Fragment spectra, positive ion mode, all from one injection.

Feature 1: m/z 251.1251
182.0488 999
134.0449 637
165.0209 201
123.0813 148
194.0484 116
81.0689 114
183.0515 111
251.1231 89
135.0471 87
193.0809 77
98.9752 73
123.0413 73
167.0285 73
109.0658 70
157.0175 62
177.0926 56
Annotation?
Ion formula probably C12H20NaO4+. This scan alone may not settle the call. Some main peaks are unassigned, so the spectrum may be mixed. RT = 299 s

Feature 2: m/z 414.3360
414.3362 999 C27H44NO2+ (precursor)
112.0749 189 C6H10NO+
161.1321 86 C12H17+
209.0780 76
123.0407 58
124.1113 51 C8H14N+
178.1225 44
97.0636 40 C6H9O+
273.2202 39 C19H29O+
255.2099 34 C19H27+
394.3102 33
159.1161 32 C12H15+
123.0795 31
173.1319 29 C13H17+
412.3190 29
121.1022 29
107.0840 26 C8H11+
133.1027 24
Identity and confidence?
C27H44NO2+; most likely C27H43NO2 as [M+H]+. No structure assigned. RT = 305 s.
Possible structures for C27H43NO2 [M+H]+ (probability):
- Rubijervine, CC1CCC2C(C)C3C(CC4C5CC=C6CC(O)CCC6(C)C5CC(O)C43C)N2C1: 0.36
- CC(CN1CCCC(=O)C1)C1CCC2C3CC=C4CC(O)CCC4(C)C3CCC12C: 0.05
- CC(CC1CCN(C)C1=O)C1CCC2C3CC=C4CC(O)CCC4(C)C3CCC12C: 0.03
- none of these: 0.56

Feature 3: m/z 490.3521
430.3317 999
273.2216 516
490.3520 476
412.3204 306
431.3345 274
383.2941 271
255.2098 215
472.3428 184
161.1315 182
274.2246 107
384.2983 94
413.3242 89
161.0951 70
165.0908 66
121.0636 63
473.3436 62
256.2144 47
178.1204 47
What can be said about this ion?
The ion is C29H48NO5+. This scan alone may not settle the call. RT = 312 s

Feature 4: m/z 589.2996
464.2154 999 C26H30N3O5+
462.2011 563 C28H30O6+•
463.2080 410 C28H31O6+
465.2231 285
466.2327 270
297.1263 216 C22H17O+
587.2892 216
197.0774 193
255.1180 181
589.2994 178 C33H41N4O6+ (precursor)
344.1703 172 C19H24N2O4+•
181.0838 159
209.0768 145
123.0415 144
360.2021 142 C20H28N2O4+•
404.1987 138
137.0557 127
299.1355 125
What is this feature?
C33H41N4O6+; most likely C33H40N4O6 as [M+H]+. No structure assigned. This scan alone may not settle the call. RT = 316 s.
Possible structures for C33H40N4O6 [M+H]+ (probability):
- CC=C1C(=CC2=NC(=Cc3[nH]c(CC4NC(=O)C(CC)=C4C)c(C)c3CCC(=O)O)C(CCC(=O)O)=C2C)NC(=O)C1C (in silico): 0.10
- none of these: 0.90

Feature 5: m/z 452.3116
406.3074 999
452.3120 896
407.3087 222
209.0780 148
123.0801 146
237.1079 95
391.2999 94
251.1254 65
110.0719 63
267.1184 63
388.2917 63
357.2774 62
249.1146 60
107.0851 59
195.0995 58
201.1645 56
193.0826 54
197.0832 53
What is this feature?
Low-mass fragments fit 107.0851 C8H11+. RT = 317 s

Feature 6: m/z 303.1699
243.1479 999 C15H19N2O+
215.1180 199
303.1716 164 C17H23N2O3+ (precursor)
244.1503 129
230.1402 128 C14H18N2O+•
228.1229 107
148.0762 94
124.0759 92
229.1331 92
180.1017 90 C10H14NO2+
166.0857 82 C9H12NO2+
215.1511 81
227.1198 74
226.1240 70
258.1497 51
123.0423 49
97.0643 47 C6H9O+
201.1005 44 C12H13N2O+
What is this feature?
Ion formula probably C17H23N2O3+. Possibly formed in the source. RT = 320 s

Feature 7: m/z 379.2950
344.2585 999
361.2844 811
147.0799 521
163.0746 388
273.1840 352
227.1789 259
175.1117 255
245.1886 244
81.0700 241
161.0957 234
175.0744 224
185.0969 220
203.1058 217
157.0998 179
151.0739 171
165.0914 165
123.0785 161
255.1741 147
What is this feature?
Ion formula probably C22H39N2O3+. RT = 323 s

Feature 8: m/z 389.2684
353.2466 999
243.1387 957
307.2411 645
197.1314 624 C15H17+
335.2354 618 C24H31O+
145.1002 594 C11H13+
225.1633 431
213.1630 426 C16H21+
133.1001 409 C10H13+
159.1165 372 C12H15+
199.1461 367 C15H19+
109.1009 325 C8H13+
209.1311 320 C16H17+
157.1004 285 C12H13+
171.1163 279 C13H15+
317.2262 278
354.2514 265
147.1182 252
What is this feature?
[M+H-H2O]+ of C24H38O5; best candidate, uncertain: 3-alpha-7-beta-12-keto, CC(CCC(=O)O)C1CCC2C3C(O)CC4CC(O)CCC4(C)C3CC(=O)C12C. RT = 325 s.
Possible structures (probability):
- 3-alpha-7-beta-12-keto, CC(CCC(=O)O)C1CCC2C3C(O)CC4CC(O)CCC4(C)C3CC(=O)C12C as [M+H-H2O]+: 0.51
- 3alpha-Hydroxy-12-oxo-5beta-chol-8(14)-en-24-oic Acid, CC(CCC(=O)O)C1CCC2=C3CCC4CC(O)CCC4(C)C3CC(=O)C21C as [M+H]+: 0.09
- none of these: 0.40

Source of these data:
Study organism: Homo sapiens
Acquired on: maXis
Preparation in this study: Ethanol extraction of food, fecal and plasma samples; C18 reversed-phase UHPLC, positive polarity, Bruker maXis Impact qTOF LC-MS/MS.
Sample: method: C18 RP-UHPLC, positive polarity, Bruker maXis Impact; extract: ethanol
Data set: CIAO C18-LC-MS/MS Positive Polarity
Keywords: fecal, plasma, food
MassIVE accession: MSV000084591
